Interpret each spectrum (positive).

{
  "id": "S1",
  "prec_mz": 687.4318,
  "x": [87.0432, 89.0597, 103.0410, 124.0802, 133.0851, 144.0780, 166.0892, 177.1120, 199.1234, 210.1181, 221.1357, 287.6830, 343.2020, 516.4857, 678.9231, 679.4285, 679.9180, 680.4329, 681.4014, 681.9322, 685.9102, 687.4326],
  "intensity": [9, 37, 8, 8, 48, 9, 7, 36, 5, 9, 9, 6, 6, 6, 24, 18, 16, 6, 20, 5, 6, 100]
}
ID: Small ions: 89.0597 C4H9O2+, 87.0432 C4H7O2+. tR 3.9 min.

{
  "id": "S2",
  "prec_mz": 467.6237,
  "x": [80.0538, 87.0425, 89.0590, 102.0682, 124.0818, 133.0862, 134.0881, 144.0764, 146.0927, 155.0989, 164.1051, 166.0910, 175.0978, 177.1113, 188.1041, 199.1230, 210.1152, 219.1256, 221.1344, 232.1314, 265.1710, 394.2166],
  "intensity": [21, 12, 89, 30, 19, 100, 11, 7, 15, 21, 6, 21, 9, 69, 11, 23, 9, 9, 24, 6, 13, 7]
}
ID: Small ions: 144.0764 C5H10N3O2+, 89.0590 C4H9O2+. tR 3.9 min.

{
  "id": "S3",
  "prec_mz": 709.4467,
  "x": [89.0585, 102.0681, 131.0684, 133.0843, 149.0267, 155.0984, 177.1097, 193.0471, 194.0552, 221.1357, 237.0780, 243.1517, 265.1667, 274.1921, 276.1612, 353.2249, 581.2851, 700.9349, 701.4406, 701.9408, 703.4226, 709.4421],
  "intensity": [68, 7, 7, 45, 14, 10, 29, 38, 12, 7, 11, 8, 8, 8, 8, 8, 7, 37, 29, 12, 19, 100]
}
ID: Ion formula probably C34H65N2O13+. Another ion of the same compound would help confirm this. tR 3.9 min.

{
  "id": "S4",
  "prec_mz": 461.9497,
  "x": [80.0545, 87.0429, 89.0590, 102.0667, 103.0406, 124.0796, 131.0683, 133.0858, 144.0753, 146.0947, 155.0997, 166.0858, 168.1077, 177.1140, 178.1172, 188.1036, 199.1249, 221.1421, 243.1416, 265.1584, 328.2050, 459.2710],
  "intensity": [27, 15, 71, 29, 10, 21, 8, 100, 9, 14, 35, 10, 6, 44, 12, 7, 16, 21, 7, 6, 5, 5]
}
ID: Small ions: 133.0858 C6H13O3+, 89.0590 C4H9O2+. tR 3.9 min.

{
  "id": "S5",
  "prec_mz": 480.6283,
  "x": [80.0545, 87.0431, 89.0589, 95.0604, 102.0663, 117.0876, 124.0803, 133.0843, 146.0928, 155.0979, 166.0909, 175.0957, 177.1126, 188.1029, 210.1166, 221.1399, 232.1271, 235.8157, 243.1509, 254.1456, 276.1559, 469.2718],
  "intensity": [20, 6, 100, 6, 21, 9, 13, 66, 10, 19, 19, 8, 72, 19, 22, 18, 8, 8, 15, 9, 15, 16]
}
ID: Small ions: 95.0604 C5H7N2+, 89.0589 C4H9O2+, 87.0431 C4H7O2+. tR 3.9 min.

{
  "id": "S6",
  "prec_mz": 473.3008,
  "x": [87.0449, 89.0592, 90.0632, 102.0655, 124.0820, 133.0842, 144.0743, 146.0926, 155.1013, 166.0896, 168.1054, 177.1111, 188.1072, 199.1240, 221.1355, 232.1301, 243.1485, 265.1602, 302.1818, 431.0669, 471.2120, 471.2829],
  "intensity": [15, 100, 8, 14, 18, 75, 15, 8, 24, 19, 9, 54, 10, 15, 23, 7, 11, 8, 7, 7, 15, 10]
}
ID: Ion formula probably C27H41N2O5+. Another ion of the same compound would help confirm this. tR 3.9 min.

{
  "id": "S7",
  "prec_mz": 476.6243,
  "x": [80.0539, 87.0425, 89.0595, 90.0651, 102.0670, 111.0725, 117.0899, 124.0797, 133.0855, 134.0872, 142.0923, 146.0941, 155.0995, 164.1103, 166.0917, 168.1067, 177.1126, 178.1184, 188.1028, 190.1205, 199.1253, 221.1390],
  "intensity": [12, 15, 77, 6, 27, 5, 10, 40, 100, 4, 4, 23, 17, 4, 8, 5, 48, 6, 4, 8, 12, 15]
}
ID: Small ions: 133.0855 C6H13O3+, 89.0595 C4H9O2+. tR 3.9 min.

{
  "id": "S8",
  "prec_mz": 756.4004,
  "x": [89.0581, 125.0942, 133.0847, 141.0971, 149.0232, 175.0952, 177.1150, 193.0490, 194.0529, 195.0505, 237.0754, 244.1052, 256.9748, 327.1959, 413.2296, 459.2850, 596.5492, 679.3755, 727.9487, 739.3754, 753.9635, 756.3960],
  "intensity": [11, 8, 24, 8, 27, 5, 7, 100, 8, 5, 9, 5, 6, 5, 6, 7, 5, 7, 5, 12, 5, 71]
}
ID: Ion formula probably C34H62NO17+. A better scan would help confirm this. Estimated probability 0.69. tR 3.9 min.
Peaks:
133.0847: C6H13O3+
149.0232: C8H5O3+
175.0952: C8H15O4+
193.0490: C10H9O4+
237.0754: C12H13O5+
413.2296: C25H33O5+
756.3960: precursor

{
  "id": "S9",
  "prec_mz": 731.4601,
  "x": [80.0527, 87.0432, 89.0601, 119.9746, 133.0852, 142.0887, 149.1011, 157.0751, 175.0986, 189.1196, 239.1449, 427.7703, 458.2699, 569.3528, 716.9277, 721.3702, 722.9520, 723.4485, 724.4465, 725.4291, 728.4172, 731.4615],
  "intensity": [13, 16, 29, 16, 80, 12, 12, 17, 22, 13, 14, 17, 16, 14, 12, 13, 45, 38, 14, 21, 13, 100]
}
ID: Small ions: 157.0751 C10H9N2+, 133.0852 C6H13O3+, 87.0432 C4H7O2+. tR 3.9 min.

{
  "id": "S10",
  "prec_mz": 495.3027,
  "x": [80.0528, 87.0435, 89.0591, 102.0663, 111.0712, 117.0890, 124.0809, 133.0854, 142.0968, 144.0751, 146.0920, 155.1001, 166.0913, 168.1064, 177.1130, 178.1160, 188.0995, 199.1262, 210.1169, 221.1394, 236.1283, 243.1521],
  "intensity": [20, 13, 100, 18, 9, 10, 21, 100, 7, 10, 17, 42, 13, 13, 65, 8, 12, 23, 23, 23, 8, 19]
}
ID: Small ions: 146.0920 C5H12N3O2+, 142.0968 C6H12N3O+, 133.0854 C6H13O3+, 89.0591 C4H9O2+, 87.0435 C4H7O2+. tR 4.0 min.

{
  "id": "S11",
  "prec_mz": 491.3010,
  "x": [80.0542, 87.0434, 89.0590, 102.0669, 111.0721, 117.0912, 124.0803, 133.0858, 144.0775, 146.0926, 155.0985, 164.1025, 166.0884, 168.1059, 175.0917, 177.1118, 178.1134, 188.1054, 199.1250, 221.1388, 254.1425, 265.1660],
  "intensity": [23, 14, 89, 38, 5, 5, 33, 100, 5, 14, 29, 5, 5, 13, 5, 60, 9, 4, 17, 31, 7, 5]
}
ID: Ion formula probably C28H43O7+. A better scan would help confirm this. Estimated probability 0.74. tR 4.0 min.
Peaks:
87.0434: C4H7O2+
117.0912: C6H13O2+

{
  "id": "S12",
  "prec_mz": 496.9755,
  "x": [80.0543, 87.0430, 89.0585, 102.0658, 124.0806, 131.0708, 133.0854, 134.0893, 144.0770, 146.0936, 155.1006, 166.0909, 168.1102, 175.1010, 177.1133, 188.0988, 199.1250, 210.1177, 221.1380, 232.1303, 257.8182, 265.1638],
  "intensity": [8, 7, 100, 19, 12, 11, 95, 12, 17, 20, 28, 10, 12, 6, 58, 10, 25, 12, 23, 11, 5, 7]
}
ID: Small ions: 133.0854 C6H13O3+, 102.0658 C3H8N3O+. tR 4.0 min.

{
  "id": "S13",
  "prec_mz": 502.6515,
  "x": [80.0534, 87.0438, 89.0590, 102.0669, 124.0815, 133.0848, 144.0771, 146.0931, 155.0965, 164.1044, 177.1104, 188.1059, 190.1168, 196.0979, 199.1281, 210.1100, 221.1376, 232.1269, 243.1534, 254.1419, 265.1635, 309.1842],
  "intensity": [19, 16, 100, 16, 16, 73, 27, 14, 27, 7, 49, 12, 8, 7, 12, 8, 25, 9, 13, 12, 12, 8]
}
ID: Small ions: 89.0590 C4H9O2+, 87.0438 C4H7O2+. tR 4.0 min.

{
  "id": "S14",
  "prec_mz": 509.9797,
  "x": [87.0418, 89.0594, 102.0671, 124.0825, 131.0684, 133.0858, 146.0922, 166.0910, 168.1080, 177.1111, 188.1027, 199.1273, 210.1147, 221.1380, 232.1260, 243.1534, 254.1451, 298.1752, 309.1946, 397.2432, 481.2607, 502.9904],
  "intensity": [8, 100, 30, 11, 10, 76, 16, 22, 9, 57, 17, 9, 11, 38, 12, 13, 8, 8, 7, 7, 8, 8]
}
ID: Small ions: 146.0922 C5H12N3O2+, 133.0858 C6H13O3+, 89.0594 C4H9O2+. tR 4.0 min.

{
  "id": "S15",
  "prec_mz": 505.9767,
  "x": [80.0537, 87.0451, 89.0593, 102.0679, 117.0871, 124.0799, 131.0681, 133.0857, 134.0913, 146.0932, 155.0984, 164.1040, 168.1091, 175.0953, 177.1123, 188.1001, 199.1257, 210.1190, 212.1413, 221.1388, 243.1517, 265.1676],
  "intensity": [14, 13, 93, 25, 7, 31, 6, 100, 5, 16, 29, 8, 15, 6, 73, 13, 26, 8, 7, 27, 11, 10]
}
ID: Small ions: 133.0857 C6H13O3+, 89.0593 C4H9O2+. tR 4.0 min.

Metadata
Sample origin: Homo sapiens
Instrument: maXis
Study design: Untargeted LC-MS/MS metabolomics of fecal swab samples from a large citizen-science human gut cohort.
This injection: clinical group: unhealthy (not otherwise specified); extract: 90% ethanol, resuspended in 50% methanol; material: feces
Dataset: AmericanGut3K dataset
Tags: Fecal
